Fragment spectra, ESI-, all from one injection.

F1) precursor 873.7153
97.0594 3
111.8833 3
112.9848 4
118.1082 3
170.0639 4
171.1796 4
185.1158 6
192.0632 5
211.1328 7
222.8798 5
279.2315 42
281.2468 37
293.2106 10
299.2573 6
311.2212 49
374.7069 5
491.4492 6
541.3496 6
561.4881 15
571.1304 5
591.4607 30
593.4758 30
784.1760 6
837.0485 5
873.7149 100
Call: Tentative composition C54H97O8-. Confidence 0.55. Observed at 447 s. CE 35.
Peak formulas, by exact mass: m/z 873.7149 C54H97O8- precursor | m/z 593.4758 C36H65O6- | m/z 591.4607 C36H63O6- | m/z 561.4881 C36H65O4- | m/z 491.4492 C32H59O3- | m/z 311.2212 C18H31O4- | m/z 299.2573 C18H35O3- | m/z 293.2106 C18H29O3- | m/z 281.2468 C18H33O2- | m/z 279.2315 C18H31O2- | m/z 211.1328 C12H19O3- | m/z 185.1158 C10H17O3-

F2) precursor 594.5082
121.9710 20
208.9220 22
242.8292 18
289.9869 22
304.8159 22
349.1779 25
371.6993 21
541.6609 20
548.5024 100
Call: Tentative composition C36H68NO5-. Some main peaks are unassigned, so the spectrum may be mixed. Observed at 447 s. CE 35.

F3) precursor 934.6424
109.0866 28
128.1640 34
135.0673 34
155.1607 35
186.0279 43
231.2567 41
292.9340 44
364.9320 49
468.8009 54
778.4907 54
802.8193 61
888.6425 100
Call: The ion is C49H92NO15-. A better scan would help confirm this. Some main peaks are unassigned, so the spectrum may be mixed. Observed at 448 s. CE 35.

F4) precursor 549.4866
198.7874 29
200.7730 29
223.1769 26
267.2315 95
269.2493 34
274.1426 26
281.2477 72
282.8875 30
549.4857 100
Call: C35H65O4-; most likely C35H66O4 as [M-H]-. No structure assigned. Confidence 0.86. Observed at 450 s. CE 35.
Structure candidates for C35H66O4 [M-H]-, most likely first: 5-[(Z)-heptadec-10-enoyl]oxyoctadecanoic acid, CCCCCCC=CCCCCCCCCC(=O)OC(CCCCCCCCCCCCC)CCCC(=O)O: 0.09 | 3-[(Z)-heptadec-10-enoyl]oxyoctadecanoic acid, CCCCCCC=CCCCCCCCCC(=O)OC(CCCCCCCCCCCCCCC)CC(=O)O: 0.08 | 8-[(Z)-heptadec-10-enoyl]oxyoctadecanoic acid, CCCCCCC=CCCCCCCCCC(=O)OC(CCCCCCCCCC)CCCCCCC(=O)O: 0.08 | 4-[(Z)-heptadec-10-enoyl]oxyoctadecanoic acid, CCCCCCC=CCCCCCCCCC(=O)OC(CCCCCCCCCCCCCC)CCC(=O)O: 0.08 | 9-[(Z)-heptadec-10-enoyl]oxyoctadecanoic acid, CCCCCCC=CCCCCCCCCC(=O)OC(CCCCCCCCC)CCCCCCCC(=O)O: 0.08 | not listed: 0.59
Peak formulas, by exact mass: m/z 549.4857 C35H65O4- precursor | m/z 281.2477 C18H33O2- | m/z 269.2493 C17H33O2- | m/z 267.2315 C17H31O2-

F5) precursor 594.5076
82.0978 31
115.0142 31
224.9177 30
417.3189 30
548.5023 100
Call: Tentative composition C36H68NO5-. Some main peaks are unassigned, so the spectrum may be mixed. Observed at 450 s. CE 35.

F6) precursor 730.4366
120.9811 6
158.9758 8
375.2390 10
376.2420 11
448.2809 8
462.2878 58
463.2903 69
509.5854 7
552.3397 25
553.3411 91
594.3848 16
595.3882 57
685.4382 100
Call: Candidate ion formulas, none certain: C37H64NO13- (score 0.23, explains 89%). Observed at 451 s. CE 35.

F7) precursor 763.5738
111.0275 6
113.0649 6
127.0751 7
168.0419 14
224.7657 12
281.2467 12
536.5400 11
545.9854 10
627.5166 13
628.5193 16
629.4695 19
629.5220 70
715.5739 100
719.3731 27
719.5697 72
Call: Tentative composition C45H79O9-. This ion alone may not settle the call. Observed at 451 s. CE 35.

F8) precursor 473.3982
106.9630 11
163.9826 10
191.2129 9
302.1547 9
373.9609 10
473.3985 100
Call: Tentative composition C31H53O3-. This ion alone may not settle the call. Observed at 452 s. CE 35.

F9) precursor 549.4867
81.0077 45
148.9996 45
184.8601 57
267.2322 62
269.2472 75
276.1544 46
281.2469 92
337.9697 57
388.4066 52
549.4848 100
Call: C35H65O4-; most likely C35H66O4 as [M-H]-. No structure assigned. Confidence 0.87. Observed at 452 s. CE 35.
Structure candidates for C35H66O4 [M-H]-, most likely first: 5-[(Z)-octadec-9-enoyl]oxyheptadecanoic acid, CCCCCCCCC=CCCCCCCCC(=O)OC(CCCCCCCCCCCC)CCCC(=O)O: 0.10 | 4-[(Z)-octadec-9-enoyl]oxyheptadecanoic acid, CCCCCCCCC=CCCCCCCCC(=O)OC(CCCCCCCCCCCCC)CCC(=O)O: 0.10 | 9-[(Z)-octadec-9-enoyl]oxyheptadecanoic acid, CCCCCCCCC=CCCCCCCCC(=O)OC(CCCCCCCC)CCCCCCCC(=O)O: 0.08 | 8-[(Z)-octadec-9-enoyl]oxyheptadecanoic acid, CCCCCCCCC=CCCCCCCCC(=O)OC(CCCCCCCCC)CCCCCCC(=O)O: 0.07 | 10-[(Z)-octadec-9-enoyl]oxyheptadecanoic acid, CCCCCCCCC=CCCCCCCCC(=O)OC(CCCCCCC)CCCCCCCCC(=O)O: 0.07 | not listed: 0.58
Peak formulas, by exact mass: m/z 549.4848 C35H65O4- precursor | m/z 281.2469 C18H33O2- | m/z 269.2472 C17H33O2- | m/z 267.2322 C17H31O2-

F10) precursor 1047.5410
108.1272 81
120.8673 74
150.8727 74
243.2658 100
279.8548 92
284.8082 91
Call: Tentative composition C51H83O22-. Some main peaks are unassigned, so the spectrum may be mixed. Observed at 453 s. CE 35.

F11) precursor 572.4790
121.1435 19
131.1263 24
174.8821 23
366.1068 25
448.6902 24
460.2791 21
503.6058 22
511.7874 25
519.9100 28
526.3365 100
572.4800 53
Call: Tentative composition C34H67ClNO3-. This ion alone may not settle the call. Some main peaks are unassigned, so the spectrum may be mixed. Observed at 454 s. CE 35.

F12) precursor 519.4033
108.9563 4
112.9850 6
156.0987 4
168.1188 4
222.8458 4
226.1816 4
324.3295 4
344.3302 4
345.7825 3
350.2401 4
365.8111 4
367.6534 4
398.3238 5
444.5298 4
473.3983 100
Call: Tentative composition C32H55O5-. A better scan would help confirm this. Confidence 0.84. Observed at 454 s. CE 35.
Peak formulas, by exact mass: m/z 473.3983 C31H53O3- loss of CH2O2

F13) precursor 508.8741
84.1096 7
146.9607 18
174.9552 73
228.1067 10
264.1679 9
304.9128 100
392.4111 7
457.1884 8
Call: Reads as inorganic or metal-containing ion. Confidence 0.80. The spectrum may be mixed. Observed at 454 s. CE 35.

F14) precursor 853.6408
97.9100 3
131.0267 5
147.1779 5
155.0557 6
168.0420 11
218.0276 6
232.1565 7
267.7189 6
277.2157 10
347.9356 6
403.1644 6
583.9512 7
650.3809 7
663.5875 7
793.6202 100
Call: Tentatively the lipid PE-Cer 44:4;O2 (C46H87N2O6P, [M+CH3COO]-). A better scan would help confirm this. Confidence 0.60. Observed at 455 s. CE 35.
Peak formulas, by exact mass: m/z 793.6202 C46H86N2O6P- loss of C2H4O2 | m/z 277.2157 C18H29O2- | m/z 168.0420 C4H11NO4P-

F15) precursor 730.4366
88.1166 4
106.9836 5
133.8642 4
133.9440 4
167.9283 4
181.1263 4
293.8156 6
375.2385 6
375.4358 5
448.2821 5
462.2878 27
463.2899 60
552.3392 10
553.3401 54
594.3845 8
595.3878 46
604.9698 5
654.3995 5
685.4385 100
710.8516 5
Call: Candidate ion formulas, none certain: C37H64NO13- (score 0.26, explains 70%). Observed at 455 s. CE 35.

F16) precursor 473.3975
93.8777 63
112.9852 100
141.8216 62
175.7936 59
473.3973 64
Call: Tentative composition C31H53O3-. This ion alone may not settle the call. Some main peaks are unassigned, so the spectrum may be mixed. Observed at 455 s. CE 35.

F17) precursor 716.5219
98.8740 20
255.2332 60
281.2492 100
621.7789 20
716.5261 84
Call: Probably PE 34:1, C39H76NO8P, as [M-H]-. Confidence 0.72. Observed at 455 s. CE 35.
Peak formulas, by exact mass: m/z 716.5261 C39H75NO8P- precursor | m/z 281.2492 C18H33O2- | m/z 255.2332 C16H31O2-

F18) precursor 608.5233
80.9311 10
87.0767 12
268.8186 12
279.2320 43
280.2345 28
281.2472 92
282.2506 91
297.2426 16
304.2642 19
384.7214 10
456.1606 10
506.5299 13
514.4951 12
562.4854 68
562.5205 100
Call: Tentative composition C37H70NO5-. Likely class: Sphingolipids. Confidence 0.87. Observed at 456 s. CE 35.
Peak formulas, by exact mass: m/z 562.5205 C36H68NO3- loss of CH2O2 | m/z 562.4854 C35H64NO4- loss of C2H6O | m/z 514.4951 C35H64NO- loss of C2H6O4 | m/z 506.5299 C34H68NO- | m/z 304.2642 C20H34NO- | m/z 297.2426 C18H33O3- | m/z 281.2472 C18H33O2- | m/z 279.2320 C18H31O2-

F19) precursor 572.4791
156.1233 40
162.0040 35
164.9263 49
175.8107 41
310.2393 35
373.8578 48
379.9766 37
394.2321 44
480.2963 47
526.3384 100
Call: Tentative composition C34H67ClNO3-. This ion alone may not settle the call. Some main peaks are unassigned, so the spectrum may be mixed. Observed at 457 s. CE 35.

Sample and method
Source: Homo sapiens
Mass spectrometer: Obitrap ID-X Tribrid
Material: tibial bone
Clinical group: deceased body donor
Decomposition stage: Skeletonised
Time: 872 days post-mortem
Method: HILIC, negative ESI, metabolomics
Project: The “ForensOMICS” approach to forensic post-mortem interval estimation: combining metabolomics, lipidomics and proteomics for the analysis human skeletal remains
